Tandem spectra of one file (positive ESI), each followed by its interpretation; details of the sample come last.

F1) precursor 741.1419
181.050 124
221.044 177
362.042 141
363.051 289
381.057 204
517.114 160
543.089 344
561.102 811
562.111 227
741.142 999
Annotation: [M+Na]+ of C36H30O16; probably Salvianolic acid B, O=C(C=Cc1ccc(O)c2c1C(C(=O)OC(Cc1ccc(O)c(O)c1)C(=O)O)C(c1ccc(O)c(O)c1)O2)OC(Cc1ccc(O)c(O)c1)C(=O)O or a near isomer. Class: 2-arylbenzofuran flavonoids. Estimated probability 0.74. RT = 4.4 min.
Possible structures for C36H30O16 [M+Na]+ (probability): Salvianolic acid B, O=C(C=Cc1ccc(O)c2c1C(C(=O)OC(Cc1ccc(O)c(O)c1)C(=O)O)C(c1ccc(O)c(O)c1)O2)OC(Cc1ccc(O)c(O)c1)C(=O)O 39%; O=C(C=Cc1cc(O)c2c(c1)C(C(=O)OC(Cc1ccc(O)c(O)c1)C(=O)O)C(c1ccc(O)c(O)c1)O2)OC(Cc1ccc(O)c(O)c1)C(=O)O 9%; Rabdosiin, O=C(OC(Cc1ccc(O)c(O)c1)C(=O)O)C1=Cc2cc(O)c(O)cc2C(c2ccc(O)c(O)c2)C1C(=O)OC(Cc1ccc(O)c(O)c1)C(=O)O 5%; Salvianolic acid E, O=C(C=Cc1ccc(O)c(O)c1C(=Cc1ccc(O)c(O)c1)C(=O)OC(Cc1ccc(O)c(O)c1)C(=O)O)OC(Cc1ccc(O)c(O)c1)C(=O)O 5%; none of these 42%
Peak formulas, by exact mass: 181.050 C9H9O4+; 363.051 C20H11O7+; 543.089 C27H20NaO11+

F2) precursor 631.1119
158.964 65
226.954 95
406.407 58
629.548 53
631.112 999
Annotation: Likely inorganic or metal-containing ion. Estimated probability 0.65. RT = 11.6 min

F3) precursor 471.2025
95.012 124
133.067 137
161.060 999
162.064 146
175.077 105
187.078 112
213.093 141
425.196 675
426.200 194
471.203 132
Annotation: Likely Limonin, CC1(C)OC2CC(=O)OCC23C1CC(=O)C1(C)C3CCC2(C)C(c3ccoc3)OC(=O)C3OC321 (C26H30O8, [M+H]+). A better scan would help confirm this. Estimated probability 0.76. RT = 3.8 min.
Possible structures for C26H30O8 [M+H]+ (probability): Limonin, CC1(C)OC2CC(=O)OCC23C1CC(=O)C1(C)C3CCC2(C)C(c3ccoc3)OC(=O)C3OC321 76%; CC1(C)OC2CCC(=O)OC23C1CC(=O)C1(C)C3CCC2(C)C(c3ccoc3)OC(=O)C3OC321 3%; none of these 21%
Peak formulas, by exact mass: 95.012 C5H3O2+; 161.060 C10H9O2+; 425.196 C25H29O6+ (CH2O2 lost); 471.203 precursor

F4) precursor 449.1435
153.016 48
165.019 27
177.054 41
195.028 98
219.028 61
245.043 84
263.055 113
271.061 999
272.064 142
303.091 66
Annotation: Formula candidates: C21H22N4NaO6+ 0.12. RT = 4.1 min

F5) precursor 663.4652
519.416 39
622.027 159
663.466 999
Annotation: Ion formula probably C33H68NaO11+. This ion alone may not settle the call. RT = 8.1 min

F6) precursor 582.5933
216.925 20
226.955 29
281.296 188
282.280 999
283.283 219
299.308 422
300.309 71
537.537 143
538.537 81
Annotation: [M+NH4]+ of C36H72N2O2; probably N-[2-(hexadecanoylamino)ethyl]octadecanamide, CCCCCCCCCCCCCCCCCC(=O)NCCNC(=O)CCCCCCCCCCCCCCC or a near isomer. Estimated probability 0.72. RT = 12.0 min.
Possible structures for C36H72N2O2 [M+NH4]+ (probability): N-[2-(hexadecanoylamino)ethyl]octadecanamide, CCCCCCCCCCCCCCCCCC(=O)NCCNC(=O)CCCCCCCCCCCCCCC 72%; none of these 28%
Peak formulas, by exact mass: 281.296 C18H37N2+; 282.280 C18H36NO+; 537.537 C34H69N2O2+ (C2H7N lost)

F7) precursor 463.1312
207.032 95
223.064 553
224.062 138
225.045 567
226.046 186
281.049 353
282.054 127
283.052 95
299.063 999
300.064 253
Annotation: Unassigned. RT = 8.3 min

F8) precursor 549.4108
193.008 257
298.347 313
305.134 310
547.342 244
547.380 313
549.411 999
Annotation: Ion formula probably C31H58NaO6+. A better scan would help confirm this. Much of the strong signal is not assigned to this ion. RT = 11.3 min

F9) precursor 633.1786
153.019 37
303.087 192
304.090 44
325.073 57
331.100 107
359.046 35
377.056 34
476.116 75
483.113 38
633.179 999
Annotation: [M+Na]+ of C28H34O15; probably Neohesperidin, COc1ccc(C2CC(=O)c3c(O)cc(OC4OC(CO)C(O)C(O)C4OC4OC(C)C(O)C(O)C4O)cc3O2)cc1O or a near isomer. Class: Flavonoids. Estimated probability 0.88. RT = 4.1 min.
Possible structures for C28H34O15 [M+Na]+ (probability): Neohesperidin, COc1ccc(C2CC(=O)c3c(O)cc(OC4OC(CO)C(O)C(O)C4OC4OC(C)C(O)C(O)C4O)cc3O2)cc1O 10%; Hesperidin, COc1ccc(C2CC(=O)c3c(O)cc(OC4OC(COC5OC(C)C(O)C(O)C5O)C(O)C(O)C4O)cc3O2)cc1O 6%; COc1cc(C2CC(=O)c3c(O)cc(OC4OC(CO)C(O)C(O)C4OC4OC(C)C(O)C(O)C4O)cc3O2)ccc1O 6%; COc1ccc(C=CC(=O)c2c(O)cc(OC3OC(CO)C(O)C(O)C3OC3OC(C)C(O)C(O)C3O)cc2O)cc1O 6%; Clematin, COc1cc(C2CC(=O)c3c(O)cc(OC4OC(COC5OC(C)C(O)C(O)C5O)C(O)C(O)C4O)cc3O2)ccc1O 4%; none of these 68%
Peak formulas, by exact mass: 153.019 C7H5O4+; 303.087 C16H15O6+; 331.100 C12H20NaO9+; 359.046 C10H15O14+; 633.179 precursor

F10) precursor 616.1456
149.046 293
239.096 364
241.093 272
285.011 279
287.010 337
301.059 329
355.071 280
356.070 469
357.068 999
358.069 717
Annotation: Fragments with one fitting formula: 149.046 C6H5N4O+. RT = 11.6 min

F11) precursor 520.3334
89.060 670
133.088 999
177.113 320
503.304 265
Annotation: Ion formula C22H50NO12+; adduct and structure open. A better scan would help confirm this. RT = 3.7 min

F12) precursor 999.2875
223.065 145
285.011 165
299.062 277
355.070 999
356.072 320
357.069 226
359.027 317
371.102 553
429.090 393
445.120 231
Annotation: Likely siloxane background ion. Estimated probability 0.95. RT = 12.0 min

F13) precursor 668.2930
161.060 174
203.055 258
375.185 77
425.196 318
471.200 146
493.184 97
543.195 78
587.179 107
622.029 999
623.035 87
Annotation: C32H46NO14+; most likely C32H42O14 as [M+NH4]+. No structure assigned. Much of the strong signal is not assigned to this ion. RT = 3.8 min

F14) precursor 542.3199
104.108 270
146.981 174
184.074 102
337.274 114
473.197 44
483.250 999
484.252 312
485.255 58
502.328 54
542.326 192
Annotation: Probably LPC 18:2, C26H50NO7P, as [M+Na]+. This ion alone may not settle the call. Estimated probability 0.78. RT = 6.8 min.
Peak formulas, by exact mass: 104.108 C5H14NO+; 337.274 C21H37O3+; 483.250 C23H41NaO7P+ (C3H9N lost); 542.326 precursor

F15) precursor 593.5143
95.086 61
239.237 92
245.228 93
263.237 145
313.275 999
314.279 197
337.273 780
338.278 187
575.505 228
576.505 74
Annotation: Ion formula probably C37H69O5+. RT = 10.6 min.
Peak formulas, by exact mass: 95.086 C7H11+; 239.237 C16H31O+; 263.237 C18H31O+; 313.275 C19H37O3+; 337.273 C21H37O3+; 575.505 C37H67O4+ (H2O lost)

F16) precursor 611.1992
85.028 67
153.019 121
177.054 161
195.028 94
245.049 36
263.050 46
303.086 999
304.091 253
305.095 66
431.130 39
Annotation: Tentatively Hesperidin, COc1ccc(C2CC(=O)c3c(O)cc(OC4OC(COC5OC(C)C(O)C(O)C5O)C(O)C(O)C4O)cc3O2)cc1O or a related isomer (C28H34O15, [M+H]+). Class: Flavonoids. Estimated probability 0.51. RT = 3.7 min.
Possible structures for C28H34O15 [M+H]+ (probability): Hesperidin, COc1ccc(C2CC(=O)c3c(O)cc(OC4OC(COC5OC(C)C(O)C(O)C5O)C(O)C(O)C4O)cc3O2)cc1O 51%; Neohesperidin, COc1ccc(C2CC(=O)c3c(O)cc(OC4OC(CO)C(O)C(O)C4OC4OC(C)C(O)C(O)C4O)cc3O2)cc1O 15%; none of these 34%
Peak formulas, by exact mass: 85.028 C4H5O2+; 153.019 C7H5O4+; 177.054 C10H9O3+; 195.028 C9H7O5+; 303.086 C16H15O6+

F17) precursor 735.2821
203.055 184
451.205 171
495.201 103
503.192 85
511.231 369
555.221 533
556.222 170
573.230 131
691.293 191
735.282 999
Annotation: Tentatively Nomilinic acid glycoside, CC(=O)OC(CC(=O)O)C1(C)C(C(C)(C)O)CC(=O)C2(C)C1CCC(C)(C(OC1OC(CO)C(O)C(O)C1O)c1ccoc1)C21OC1C(=O)O or a related isomer (C34H48O16, [M+Na]+). Estimated probability 0.52. RT = 4.3 min.
Possible structures for C34H48O16 [M+Na]+ (probability): Nomilinic acid glycoside, CC(=O)OC(CC(=O)O)C1(C)C(C(C)(C)O)CC(=O)C2(C)C1CCC(C)(C(OC1OC(CO)C(O)C(O)C1O)c1ccoc1)C21OC1C(=O)O 15%; none of these 85%
Peak formulas, by exact mass: 203.055 C8H11O6+; 495.201 C26H32NaO8+; 511.231 C27H36NaO8+; 555.221 C28H36NaO10+; 573.230 C28H38NaO11+; 691.293 C33H48NaO14+ (CO2 lost); 735.282 precursor

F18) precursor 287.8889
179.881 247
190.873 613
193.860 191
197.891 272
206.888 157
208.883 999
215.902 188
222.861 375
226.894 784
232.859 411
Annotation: Likely inorganic or metal-containing ion. Estimated probability 0.80. RT = 13.3 min

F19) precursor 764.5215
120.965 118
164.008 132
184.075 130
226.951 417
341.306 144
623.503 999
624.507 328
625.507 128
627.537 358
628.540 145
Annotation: Ion formula C43H75NO8P+; adduct and structure open. RT = 13.2 min

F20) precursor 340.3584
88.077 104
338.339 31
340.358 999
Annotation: Ion formula C22H46NO+; adduct and structure open. A better scan would help confirm this. RT = 10.0 min

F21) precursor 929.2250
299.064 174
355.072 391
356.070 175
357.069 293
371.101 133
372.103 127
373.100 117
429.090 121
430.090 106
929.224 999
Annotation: Likely siloxane background ion. Estimated probability 0.95. RT = 11.4 min

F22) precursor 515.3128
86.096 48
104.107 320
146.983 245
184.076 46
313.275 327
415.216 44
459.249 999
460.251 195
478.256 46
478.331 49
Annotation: Precursor loses C4H8 to 459.249. Fragments with one fitting formula: 104.107 C5H14NO+. Commonly read as 104.107 (choline), though other structures fit. RT = 7.0 min

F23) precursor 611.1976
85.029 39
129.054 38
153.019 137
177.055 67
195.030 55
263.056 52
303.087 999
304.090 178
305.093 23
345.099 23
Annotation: Tentatively Hesperidin, COc1ccc(C2CC(=O)c3c(O)cc(OC4OC(COC5OC(C)C(O)C(O)C5O)C(O)C(O)C4O)cc3O2)cc1O or a related isomer (C28H34O15, [M+H]+). Class: Flavonoids. Estimated probability 0.52. RT = 4.1 min.
Possible structures for C28H34O15 [M+H]+ (probability): Hesperidin, COc1ccc(C2CC(=O)c3c(O)cc(OC4OC(COC5OC(C)C(O)C(O)C5O)C(O)C(O)C4O)cc3O2)cc1O 52%; Neohesperidin, COc1ccc(C2CC(=O)c3c(O)cc(OC4OC(CO)C(O)C(O)C4OC4OC(C)C(O)C(O)C4O)cc3O2)cc1O 15%; none of these 33%
Peak formulas, by exact mass: 153.019 C7H5O4+; 177.055 C10H9O3+; 195.030 C9H7O5+; 263.056 C13H11O6+; 303.087 C16H15O6+

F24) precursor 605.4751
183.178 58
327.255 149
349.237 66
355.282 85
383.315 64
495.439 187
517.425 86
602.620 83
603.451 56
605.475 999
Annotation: Ion formula probably C35H66NaO6+. RT = 12.4 min

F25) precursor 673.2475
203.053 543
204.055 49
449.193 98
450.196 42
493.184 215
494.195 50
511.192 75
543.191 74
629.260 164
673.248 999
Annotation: Tentatively CC1(C)OC2CC(=O)OCC23C1CC(=O)C1(C)C3CCC(C)(C(OC2OC(CO)C(O)C(O)C2O)c2ccoc2)C12OC2C(=O)O or a related isomer (C32H42O14, [M+Na]+). Class: Prenol lipids. Estimated probability 0.56. RT = 3.8 min.
Possible structures for C32H42O14 [M+Na]+ (probability): CC1(C)OC2CC(=O)OCC23C1CC(=O)C1(C)C3CCC(C)(C(OC2OC(CO)C(O)C(O)C2O)c2ccoc2)C12OC2C(=O)O 56%; Ichangin 4-glucoside, CC(C)(O)C1CC(=O)C2(C)C(CCC3(C)C(c4ccoc4)OC(=O)C4OC432)C12COC(=O)CC2OC1OC(CO)C(O)C(O)C1O 5%; none of these 39%
Peak formulas, by exact mass: 203.053 C6H12NaO6+; 449.193 C25H30NaO6+; 493.184 C26H30NaO8+; 629.260 C31H42NaO12+ (CO2 lost); 673.248 precursor

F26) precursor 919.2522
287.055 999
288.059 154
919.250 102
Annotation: Tentatively COc1cc(C=CC(=O)OCC2OC(Oc3cc4c(OC5OC(CO)C(O)C(O)C5O)cc(O)cc4[o+]c3-c3ccc(O)c(O)c3)C(OC3OCC(O)C(O)C3O)C(O)C2O)ccc1O or a related isomer (C42H47O23, [M]+). Class: Flavonoids. Estimated probability 0.52. RT = 3.4 min.
Possible structures for C42H47O23 [M]+ (probability): COc1cc(C=CC(=O)OCC2OC(Oc3cc4c(OC5OC(CO)C(O)C(O)C5O)cc(O)cc4[o+]c3-c3ccc(O)c(O)c3)C(OC3OCC(O)C(O)C3O)C(O)C2O)ccc1O 14%; COc1cc(C=CC(=O)OCC2OC(OCC3OC(Oc4cc5c(O)cc(O)cc5[o+]c4-c4ccc(O)c(O)c4)C(OCC4OC(O)C(O)C4O)C(O)C3O)C(O)C(O)C2O)ccc1O 8%; Cyanidin 3-xylosyl(feruloylglucosyl)galactoside, COc1cc(C=CC(=O)OCC2OC(OCC3OC(Oc4cc5c(O)cc(O)cc5[o+]c4-c4ccc(O)c(O)c4)C(OC4OCC(O)C(O)C4O)C(O)C3O)C(O)C(O)C2O)ccc1O 7%; none of these 71%
Peak formulas, by exact mass: 287.055 C15H11O6+; 919.250 precursor

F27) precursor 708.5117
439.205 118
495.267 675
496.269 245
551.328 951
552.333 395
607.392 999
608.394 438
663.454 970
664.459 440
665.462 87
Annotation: Precursor loses C2H7N to 663.454. Formula candidates: C46H66N3O3+ 0.13. RT = 11.8 min

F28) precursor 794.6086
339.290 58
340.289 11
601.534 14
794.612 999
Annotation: A weak lead: HexCer 38:1;O3, C44H85NO9, [M+Na]+. This ion alone may not settle the call. Estimated probability 0.86. RT = 11.2 min.
Peak formulas, by exact mass: 339.290 C21H39O3+; 794.612 precursor

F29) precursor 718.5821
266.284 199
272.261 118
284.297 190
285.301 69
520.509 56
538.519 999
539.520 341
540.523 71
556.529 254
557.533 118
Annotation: Probably HexCer 34:0;O3, C40H79NO9, as [M+H]+. Estimated probability 0.77. RT = 10.5 min.
Peak formulas, by exact mass: 266.284 C18H36N+; 520.509 C34H66NO2+; 538.519 C34H68NO3+; 556.529 C34H70NO4+

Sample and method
Source given for the study: food metagenome
Acquired on: maXis
Study design: A survey of commercially available and homemade beverages (beer, wine, spirits, coffee, tea, milk, juices, soda, kombucha) profiled by untargeted LC-MS/MS for a global foodomics reference. Samples are different beverage types without designed replicates or interventions.
This injection: method: C18 RP-UHPLC, positive mode, Bruker maXis Impact; material: san pellegrino; aranciata rosa; beverage category: mineral water; extract: ethanol extraction
Title: GFOP beverage
